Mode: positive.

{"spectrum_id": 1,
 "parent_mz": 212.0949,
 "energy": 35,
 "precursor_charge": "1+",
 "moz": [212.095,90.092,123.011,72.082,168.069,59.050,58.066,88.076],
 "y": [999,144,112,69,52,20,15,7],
 "label": ["C7H18NO4S+ (precursor)","C4H12NO+","C3H7O3S+","C4H10N+","C5H14NO3S+","C3H7O+","C3H8N+","C4H10NO+"]}
ID: The ion is C7H18NO4S+. Likely class: Organic sulfonic acids and derivatives. (p = 1.00). RT 8.5 min.
Structure candidates for C7H17NO4S [M+H]+, most likely first: 30% C[N+](C)(CCO)CCCS(=O)(=O)[O-]; 70% not listed

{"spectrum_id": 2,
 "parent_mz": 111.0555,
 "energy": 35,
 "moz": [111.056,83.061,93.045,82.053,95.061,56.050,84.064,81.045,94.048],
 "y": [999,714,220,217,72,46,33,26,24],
 "label": ["C5H7N2O+ (precursor)","C4H7N2+","C5H5N2+","","","C3H6N+","","",""]}
ID: [M+H]+ of C5H6N2O, probably Imidazole-4-acetaldehyde, O=CCc1c[nH]cn1. Likely class: Azoles. (p = 0.71). RT 8.6 min.
Structure candidates for C5H6N2O [M+H]+, most likely first: 71% Imidazole-4-acetaldehyde, O=CCc1c[nH]cn1; 29% not listed

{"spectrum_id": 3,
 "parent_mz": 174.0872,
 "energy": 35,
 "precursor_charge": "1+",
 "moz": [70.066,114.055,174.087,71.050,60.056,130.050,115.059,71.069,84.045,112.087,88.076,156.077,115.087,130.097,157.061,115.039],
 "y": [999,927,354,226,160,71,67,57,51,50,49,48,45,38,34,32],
 "label": ["C4H8N+","C5H8NO2+","C6H12N3O3+ (precursor)","C4H7O+","","C5H8NO3+","","","C4H6NO+","C5H10N3+","C4H10NO+","C6H10N3O2+","C5H11N2O+","","",""]}
ID: Ion formula probably C6H12N3O3+. (p = 0.83). RT 8.6 min.
Structure candidates for C6H11N3O3 [M+H]+, most likely first: 29% 2-oxoarginine, N=C(N)NCCCC(=O)C(=O)O; 71% not listed

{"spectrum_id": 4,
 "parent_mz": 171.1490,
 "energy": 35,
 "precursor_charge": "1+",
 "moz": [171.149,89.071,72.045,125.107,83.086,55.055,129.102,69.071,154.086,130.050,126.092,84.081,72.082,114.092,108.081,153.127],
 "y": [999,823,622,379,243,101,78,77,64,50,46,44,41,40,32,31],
 "label": ["C9H19N2O+ (precursor)","C3H9N2O+","C3H6NO+","C7H13N2+","C6H11+","C4H7+","C6H13N2O+","C5H9+","","","C7H12NO+","C5H10N+","C4H10N+","C6H12NO+","",""]}
ID: [M+H]+ of C9H18N2O; a weak lead is 3-Cyclohexyl-1,1-dimethylurea, CN(C)C(=O)NC1CCCCC1 or something close to it. (p = 0.55). RT 8.8 min.
Structure candidates for C9H18N2O [M+H]+, most likely first: 31% 3-Cyclohexyl-1,1-dimethylurea, CN(C)C(=O)NC1CCCCC1; 69% not listed

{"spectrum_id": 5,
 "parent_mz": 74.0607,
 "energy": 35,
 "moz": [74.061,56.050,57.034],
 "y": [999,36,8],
 "label": ["C3H8NO+ (precursor)","C3H6N+","C3H5O+"]}
ID: Ion formula probably C3H8NO+. (p = 0.89). RT 8.8 min.
Structure candidates for C3H7NO [M+H]+, most likely first: 15% 2-aminoprop-2-en-1-ol, C=C(N)CO; 11% N-Methylacetamide, CNC(C)=O; 9% Propanamide, CCC(N)=O; 8% 3-aminoprop-2-en-1-ol, NC=CCO; 7% Aminoacetone, CC(=O)CN; 50% not listed

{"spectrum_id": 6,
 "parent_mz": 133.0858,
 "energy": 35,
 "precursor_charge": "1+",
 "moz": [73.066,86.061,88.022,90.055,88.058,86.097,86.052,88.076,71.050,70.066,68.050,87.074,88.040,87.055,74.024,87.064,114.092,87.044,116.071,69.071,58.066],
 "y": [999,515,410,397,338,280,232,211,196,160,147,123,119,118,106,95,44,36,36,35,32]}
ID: Losses from the precursor: C2H4O2 to 73.066. Small ions: 90.055 C3H8NO2+, 88.076 C4H10NO+, 88.040 C3H6NO2+, 87.055 C3H7N2O+, 86.061 C4H8NO+, 71.050 C4H7O+. RT 8.8 min.

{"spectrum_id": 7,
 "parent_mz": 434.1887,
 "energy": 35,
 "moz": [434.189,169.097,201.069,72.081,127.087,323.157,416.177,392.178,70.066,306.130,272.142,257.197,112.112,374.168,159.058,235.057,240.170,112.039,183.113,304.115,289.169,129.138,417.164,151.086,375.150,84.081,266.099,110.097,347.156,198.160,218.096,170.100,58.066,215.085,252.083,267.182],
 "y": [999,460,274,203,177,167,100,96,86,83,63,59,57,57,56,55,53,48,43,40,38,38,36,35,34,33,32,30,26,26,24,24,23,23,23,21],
 "label": ["C17H32N5O4S2+ (precursor)","C8H13N2O2+","C8H13N2O2S+","C4H10N+","C6H11N2O+","","","","C4H8N+","","","C12H25N4O2+","C7H14N+","","C6H11N2OS+","","","C5H6NO2+","C9H15N2O2+","C12H22N3O2S2+","","C7H17N2+","C17H29N4O4S2+","C8H11N2O+","","C5H10N+","","C7H12N+","","C10H20N3O+","C8H16N3O2S+","","C3H8N+","C9H15N2O2S+","","C13H23N4O2+"]}
ID: Likely formula C17H31N5O4S2 ([M+H]+, ion C17H32N5O4S2+). Likely class: Carboxylic acids and derivatives. (p = 0.87). RT 8.9 min.

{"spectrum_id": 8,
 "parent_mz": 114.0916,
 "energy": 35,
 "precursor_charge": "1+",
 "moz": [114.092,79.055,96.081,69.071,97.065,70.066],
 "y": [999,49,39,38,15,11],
 "label": ["C6H12NO+ (precursor)","C6H7+","C6H10N+","C5H9+","C6H9O+","C4H8N+"]}
ID: [M+H]+ of C6H11NO, probably Caprolactam, OC1=NCCCCC1. (p = 0.71). RT 8.9 min.
Structure candidates for C6H11NO [M+H]+, most likely first: 71% Caprolactam, OC1=NCCCCC1; 29% not listed

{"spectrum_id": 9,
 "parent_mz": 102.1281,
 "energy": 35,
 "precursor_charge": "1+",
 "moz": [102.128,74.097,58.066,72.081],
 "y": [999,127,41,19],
 "label": ["C6H16N+ (precursor)","C4H12N+","C3H8N+","C4H10N+"]}
ID: [M+H]+ of C6H15N, probably Triethylamine, CCN(CC)CC. Likely class: Organonitrogen compounds. (p = 0.77). RT 9.0 min.
Structure candidates for C6H15N [M+H]+, most likely first: 77% Triethylamine, CCN(CC)CC; 23% not listed

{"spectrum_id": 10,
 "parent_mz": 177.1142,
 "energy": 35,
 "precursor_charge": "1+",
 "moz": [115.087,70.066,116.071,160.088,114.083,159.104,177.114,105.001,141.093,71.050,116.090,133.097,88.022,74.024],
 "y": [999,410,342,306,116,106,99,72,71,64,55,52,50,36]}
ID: Losses from the precursor: NH3 to 160.088, H2O to 159.104. Small ions: 160.088 C9H10N3+, 71.050 C4H7O+. RT 9.1 min.

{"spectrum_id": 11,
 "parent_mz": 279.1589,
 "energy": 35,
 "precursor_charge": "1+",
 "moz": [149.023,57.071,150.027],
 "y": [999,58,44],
 "label": ["C8H5O3+","C4H9+",""]}
ID: [M+H]+ of C16H22O4; a weak lead is Dibutyl phthalate, CCCCOC(=O)c1ccccc1C(=O)OCCCC or something close to it. Likely class: Benzene and substituted derivatives. (p = 0.55). RT 9.1 min.
Structure candidates for C16H22O4 [M+H]+, most likely first: 55% Dibutyl phthalate, CCCCOC(=O)c1ccccc1C(=O)OCCCC; 11% Diisobutyl phthalate, CC(C)COC(=O)c1ccccc1C(=O)OCC(C)C; 34% not listed

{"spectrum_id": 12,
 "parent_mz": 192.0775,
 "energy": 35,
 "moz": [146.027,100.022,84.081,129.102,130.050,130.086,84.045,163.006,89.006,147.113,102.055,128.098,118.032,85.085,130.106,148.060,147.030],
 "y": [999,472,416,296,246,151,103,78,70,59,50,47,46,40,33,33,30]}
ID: Small ions: 130.086 C6H12NO2+, 129.102 C6H13N2O+, 84.081 C5H10N+, 84.045 C4H6NO+. The spectrum may be mixed. RT 9.1 min.

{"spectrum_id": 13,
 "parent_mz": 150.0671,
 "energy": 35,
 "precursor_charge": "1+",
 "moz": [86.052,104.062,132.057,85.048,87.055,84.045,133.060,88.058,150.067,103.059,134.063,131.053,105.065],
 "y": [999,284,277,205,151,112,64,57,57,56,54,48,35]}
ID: The ion is C5H10NO4+. The selected precursor is its M+2 isotope peak. RT 9.2 min.

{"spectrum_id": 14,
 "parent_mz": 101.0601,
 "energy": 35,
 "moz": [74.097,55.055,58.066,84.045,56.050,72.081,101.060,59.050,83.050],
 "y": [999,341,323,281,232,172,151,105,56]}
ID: Losses from the precursor: C2H2O to 59.050, CH2O2 to 55.055. Small ions: 83.050 C5H7O+. RT 9.2 min.

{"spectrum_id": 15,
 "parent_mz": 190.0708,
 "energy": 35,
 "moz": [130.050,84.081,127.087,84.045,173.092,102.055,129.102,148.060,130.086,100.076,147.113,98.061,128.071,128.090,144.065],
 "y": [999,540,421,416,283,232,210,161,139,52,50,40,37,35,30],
 "label": ["C5H8NO3+","C5H10N+","","C4H6NO+","","C4H8NO2+","","C5H10NO4+","","C5H10NO+","","C5H8NO+","","",""]}
ID: Likely formula C7H11NO5 ([M+H]+, ion C7H12NO5+). (p = 0.73). RT 9.3 min.
Structure candidates for C7H11NO5 [M+H]+, most likely first: 22% N-acetyl-dl-glutamic acid, CC(=O)NC(CCC(=O)O)C(=O)O; 78% not listed

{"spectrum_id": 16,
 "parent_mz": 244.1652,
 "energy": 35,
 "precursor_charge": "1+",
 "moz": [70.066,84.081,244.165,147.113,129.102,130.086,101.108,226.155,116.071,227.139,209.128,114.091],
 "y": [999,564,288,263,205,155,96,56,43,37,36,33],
 "label": ["C4H8N+","C5H10N+","C11H22N3O3+ (precursor)","C6H15N2O2+","C6H13N2O+","C6H12NO2+","C5H13N2+","C11H20N3O2+","C5H10NO2+","","",""]}
ID: [M+H]+ of C11H21N3O3; a weak lead is Lysylproline, NCCCCC(N)C(=O)N1CCCC1C(=O)O or something close to it. Likely class: Carboxylic acids and derivatives. (p = 0.50). RT 9.3 min.
Structure candidates for C11H21N3O3 [M+H]+, most likely first: 17% Lysylproline, NCCCCC(N)C(=O)N1CCCC1C(=O)O; 14% prolyllysine, NCCCCC(NC(=O)C1CCCN1)C(=O)O; 69% not listed

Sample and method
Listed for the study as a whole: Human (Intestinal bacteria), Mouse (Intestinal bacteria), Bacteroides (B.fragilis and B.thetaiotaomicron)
Mass spectrometer: Thermo Q-Exactive HF
Preparation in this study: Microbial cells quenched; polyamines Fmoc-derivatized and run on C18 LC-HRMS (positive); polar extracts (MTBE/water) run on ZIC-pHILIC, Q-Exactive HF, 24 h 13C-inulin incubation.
Sample: material: microbial cells; treatment: 13C-labelled inulin tracer; method: HILIC-HRMS; time: 24 h; sample source: Human feces
Title: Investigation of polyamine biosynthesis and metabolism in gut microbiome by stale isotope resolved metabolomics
